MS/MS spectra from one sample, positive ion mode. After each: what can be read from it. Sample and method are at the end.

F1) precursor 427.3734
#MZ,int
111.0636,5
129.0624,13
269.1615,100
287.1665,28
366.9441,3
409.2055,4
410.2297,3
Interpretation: Composition C26H51O4+; not identified further. This scan alone may not settle the call. Some main peaks are unassigned, so the spectrum may be mixed. tR 476 s.

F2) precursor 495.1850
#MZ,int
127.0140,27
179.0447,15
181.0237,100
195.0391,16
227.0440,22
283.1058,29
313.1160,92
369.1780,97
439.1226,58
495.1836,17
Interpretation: Ranked ion formulas (unconfirmed): C21H37O9P2+ 0.22. Precursor loses C4H8 to 439.1226. tR 587 s.

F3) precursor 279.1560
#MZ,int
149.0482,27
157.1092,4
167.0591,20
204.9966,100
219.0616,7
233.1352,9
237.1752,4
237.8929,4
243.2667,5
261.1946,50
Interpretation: Composition C16H23O4+; not identified further. This scan alone may not settle the call. Some main peaks are unassigned, so the spectrum may be mixed. tR 480 s.

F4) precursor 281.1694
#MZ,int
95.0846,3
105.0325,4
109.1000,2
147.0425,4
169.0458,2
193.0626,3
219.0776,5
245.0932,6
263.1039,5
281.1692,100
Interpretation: Tentative composition C14H26NaO4+. The call may need more than this one scan. tR 509 s.

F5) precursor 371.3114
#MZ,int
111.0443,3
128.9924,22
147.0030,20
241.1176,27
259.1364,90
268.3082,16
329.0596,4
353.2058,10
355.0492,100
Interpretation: Composition C22H43O4+; not identified further. This scan alone may not settle the call. Some main peaks are unassigned, so the spectrum may be mixed. tR 463 s.

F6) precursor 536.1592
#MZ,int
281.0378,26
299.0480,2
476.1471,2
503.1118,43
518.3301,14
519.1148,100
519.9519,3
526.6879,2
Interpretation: Reads as siloxane background ion. This scan alone may not settle the call. Estimated probability 0.93. tR 521 s.

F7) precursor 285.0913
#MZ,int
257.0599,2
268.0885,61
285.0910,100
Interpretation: Ranked ion formulas (unconfirmed): C17H17O2S+ 0.35; C11H18NaO7+ 0.23. tR 549 s.

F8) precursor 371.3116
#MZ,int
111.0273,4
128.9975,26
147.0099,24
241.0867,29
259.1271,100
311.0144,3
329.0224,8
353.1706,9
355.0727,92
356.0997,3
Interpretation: Composition C22H43O4+; not identified further. This scan alone may not settle the call. Some main peaks are unassigned, so the spectrum may be mixed. tR 530 s.

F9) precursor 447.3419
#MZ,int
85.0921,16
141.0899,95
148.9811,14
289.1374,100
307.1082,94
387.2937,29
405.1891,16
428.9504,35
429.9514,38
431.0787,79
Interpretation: Tentative composition C28H47O4+. This scan alone may not settle the call. Some main peaks are unassigned, so the spectrum may be mixed. tR 484 s.

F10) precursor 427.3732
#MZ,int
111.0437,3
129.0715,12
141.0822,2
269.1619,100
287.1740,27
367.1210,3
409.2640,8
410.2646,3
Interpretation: Composition C26H51O4+; not identified further. This scan alone may not settle the call. Some main peaks are unassigned, so the spectrum may be mixed. tR 543 s.

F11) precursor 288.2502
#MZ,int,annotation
88.0819,9,
106.0764,100,C8H10+•
187.1964,2,
224.9200,3,
226.2021,3,
227.2042,49,
230.2153,2,
242.1391,3,
270.2781,23,
271.1527,14,
Interpretation: Composition C16H34NO3+; not identified further. This scan alone may not settle the call. Estimated probability 0.98. tR 589 s.

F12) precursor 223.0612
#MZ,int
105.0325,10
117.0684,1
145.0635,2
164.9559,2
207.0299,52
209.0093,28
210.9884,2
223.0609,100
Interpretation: Reads as siloxane background ion. Estimated probability 0.95. tR 490 s.

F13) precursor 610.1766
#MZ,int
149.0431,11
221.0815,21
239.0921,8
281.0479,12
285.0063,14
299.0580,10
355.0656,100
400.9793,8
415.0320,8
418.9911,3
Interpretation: Reads as siloxane background ion. Estimated probability 0.95. tR 505 s.

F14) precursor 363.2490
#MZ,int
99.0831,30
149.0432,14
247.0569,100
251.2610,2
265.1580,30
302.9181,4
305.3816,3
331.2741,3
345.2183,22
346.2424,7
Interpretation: Composition C22H35O4+; not identified further. This scan alone may not settle the call. Some main peaks are unassigned, so the spectrum may be mixed. tR 545 s.

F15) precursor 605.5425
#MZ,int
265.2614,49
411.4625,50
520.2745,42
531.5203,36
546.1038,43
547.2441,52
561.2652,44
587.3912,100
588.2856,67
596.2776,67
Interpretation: Composition C39H73O4+; not identified further. This scan alone may not settle the call. Some main peaks are unassigned, so the spectrum may be mixed. tR 505 s.

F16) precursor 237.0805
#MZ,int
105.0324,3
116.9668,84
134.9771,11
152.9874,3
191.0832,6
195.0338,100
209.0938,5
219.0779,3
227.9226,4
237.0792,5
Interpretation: Probably not a sample metabolite as such: calcium adduct ion, CaC8H21O3S+. This scan alone may not settle the call. Estimated probability 0.91. tR 493 s.

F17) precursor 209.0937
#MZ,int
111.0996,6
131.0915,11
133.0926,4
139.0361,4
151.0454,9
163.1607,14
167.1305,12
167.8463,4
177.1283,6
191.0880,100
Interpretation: Tentative composition C15H13O+. This scan alone may not settle the call. Some main peaks are unassigned, so the spectrum may be mixed. tR 544 s.

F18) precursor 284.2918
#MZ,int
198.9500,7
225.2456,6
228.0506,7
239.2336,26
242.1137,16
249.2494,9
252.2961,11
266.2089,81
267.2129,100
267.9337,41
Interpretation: Tentative composition C18H38NO+. Some main peaks are unassigned, so the spectrum may be mixed. tR 488 s.

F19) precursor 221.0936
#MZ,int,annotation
105.0324,6,C7H5O+ (C9H8 lost)
115.0531,4,C9H7+ (C7H6O lost)
118.9825,4,
143.0476,6,C10H7O+ (C6H6 lost)
161.0289,3,
161.1306,1,
193.0990,11,C15H13+ (CO lost)
203.0835,4,C16H11+ (H2O lost)
203.1770,1,
221.0941,100,C16H13O+ precursor
Interpretation: Ion C16H13O+, likely [M+H]+ of C16H12O; structure open. Estimated probability 0.86. tR 485 s.
Possible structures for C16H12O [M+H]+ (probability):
0.27 2,5-diphenylfuran, c1ccc(-c2ccc(-c3ccccc3)o2)cc1
0.73 other

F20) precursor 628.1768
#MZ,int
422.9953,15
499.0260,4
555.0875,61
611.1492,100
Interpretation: Ranked ion formulas (unconfirmed): C22H34N3O18+ 0.84. Under C22H34N3O18+: peaks explained: 611.1492 C22H31N2O18+, 555.0875 C18H23N2O18+, 422.9953 C8H11N2O18+. Precursor loses NH3 to 611.1492. tR 559 s.

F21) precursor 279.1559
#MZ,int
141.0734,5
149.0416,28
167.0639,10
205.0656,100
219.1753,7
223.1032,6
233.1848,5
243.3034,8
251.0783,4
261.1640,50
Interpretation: Composition C16H23O4+; not identified further. This scan alone may not settle the call. Some main peaks are unassigned, so the spectrum may be mixed. tR 548 s.

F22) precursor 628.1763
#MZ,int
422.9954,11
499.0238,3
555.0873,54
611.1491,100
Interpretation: Ranked ion formulas (unconfirmed): C34H30NO11+ 0.37; C29H33F3NO9S+ 0.14; C32H32ClN3NaO7+ 0.11. Precursor loses NH3 to 611.1491. tR 497 s.

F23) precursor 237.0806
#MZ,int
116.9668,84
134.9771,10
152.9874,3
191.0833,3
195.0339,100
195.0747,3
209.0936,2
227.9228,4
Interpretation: Probably not a sample metabolite as such: calcium adduct ion, CaC8H21O3S+. Estimated probability 0.93. tR 560 s.

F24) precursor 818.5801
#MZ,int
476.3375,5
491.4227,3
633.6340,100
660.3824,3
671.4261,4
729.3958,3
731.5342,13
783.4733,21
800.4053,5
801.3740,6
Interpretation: Tentatively the lipid PS 38:1 (C44H84NO10P, [M+H]+). This scan alone may not settle the call. Estimated probability 0.50. tR 472 s.

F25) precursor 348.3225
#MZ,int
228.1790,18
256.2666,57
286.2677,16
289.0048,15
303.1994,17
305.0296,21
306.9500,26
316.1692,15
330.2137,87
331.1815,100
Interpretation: Composition C23H42NO+; not identified further. This scan alone may not settle the call. Some main peaks are unassigned, so the spectrum may be mixed. tR 483 s.

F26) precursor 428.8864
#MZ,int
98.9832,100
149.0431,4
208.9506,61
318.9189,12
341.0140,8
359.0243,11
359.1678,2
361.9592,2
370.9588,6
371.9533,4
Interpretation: Composition C9H16Cl6O4P+; not identified further. tR 480 s.

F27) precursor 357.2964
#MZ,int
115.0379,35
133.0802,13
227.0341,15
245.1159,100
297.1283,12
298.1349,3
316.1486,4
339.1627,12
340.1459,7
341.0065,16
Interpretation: Composition C21H41O4+; not identified further. This scan alone may not settle the call. Some main peaks are unassigned, so the spectrum may be mixed. tR 519 s.

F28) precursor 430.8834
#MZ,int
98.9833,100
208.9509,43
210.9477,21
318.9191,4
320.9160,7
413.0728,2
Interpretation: Reads as inorganic or metal-containing ion. Estimated probability 0.80. tR 525 s.

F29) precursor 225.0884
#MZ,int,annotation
105.0324,25,C7H5O+ (C8H8O lost)
165.0680,25,C13H9+ (C2H4O2 lost)
166.9554,4,
197.0936,100,C14H13O+ (CO lost)
225.0882,28,C15H13O2+ precursor
Interpretation: Tentatively methyl 2-hydroxy-2,2-diphenylacetate, COC(=O)C(O)(c1ccccc1)c1ccccc1 or a related isomer (C15H14O3, [M+H-H2O]+). Estimated probability 0.52. tR 535 s.
Possible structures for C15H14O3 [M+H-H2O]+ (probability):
0.40 methyl 2-hydroxy-2,2-diphenylacetate, COC(=O)C(O)(c1ccccc1)c1ccccc1
0.60 other

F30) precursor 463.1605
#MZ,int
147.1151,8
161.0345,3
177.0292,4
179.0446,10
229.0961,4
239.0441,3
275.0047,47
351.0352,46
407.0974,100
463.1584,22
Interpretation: Ranked ion formulas (unconfirmed): C20H33O8P2+ 0.34. Precursor loses C4H8 to 407.0974. Small ions: 147.1151 C11H15+. tR 570 s.

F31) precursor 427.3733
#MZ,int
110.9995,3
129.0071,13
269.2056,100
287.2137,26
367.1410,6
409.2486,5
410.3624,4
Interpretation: Composition C26H51O4+; not identified further. This scan alone may not settle the call. Some main peaks are unassigned, so the spectrum may be mixed. tR 610 s.

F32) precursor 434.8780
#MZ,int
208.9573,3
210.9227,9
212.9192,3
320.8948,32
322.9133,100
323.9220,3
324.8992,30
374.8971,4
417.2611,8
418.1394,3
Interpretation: Reads as inorganic or metal-containing ion. This scan alone may not settle the call. Estimated probability 0.78. tR 468 s.

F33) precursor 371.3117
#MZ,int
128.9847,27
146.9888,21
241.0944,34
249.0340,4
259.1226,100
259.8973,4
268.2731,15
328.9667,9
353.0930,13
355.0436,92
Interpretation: Composition C22H43O4+; not identified further. This scan alone may not settle the call. Some main peaks are unassigned, so the spectrum may be mixed. tR 598 s.

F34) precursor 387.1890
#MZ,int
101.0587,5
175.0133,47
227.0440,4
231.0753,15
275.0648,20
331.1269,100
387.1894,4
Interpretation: Tentative composition C21H27N2O5+. This scan alone may not settle the call. tR 553 s.

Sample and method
Species: Homo sapiens
Mass spectrometer: LTQ Orbitrap Velos
Preparation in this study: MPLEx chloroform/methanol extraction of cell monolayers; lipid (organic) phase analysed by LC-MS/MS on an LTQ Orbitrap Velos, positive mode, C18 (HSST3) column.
Run details: treatment: pandemic H1N1 influenza virus (Cal04); strain: Calu-3; time: 24 h; extract: MPLEx chloroform/methanol, organic phase (lipids); material: cultured lung cells, lipid extract; method: lipidomics LC-MS/MS, positive mode, C18 column, LTQ Orbitrap Velos
Data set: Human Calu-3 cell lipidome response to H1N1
Tags: omics, lipidomics, H7N9
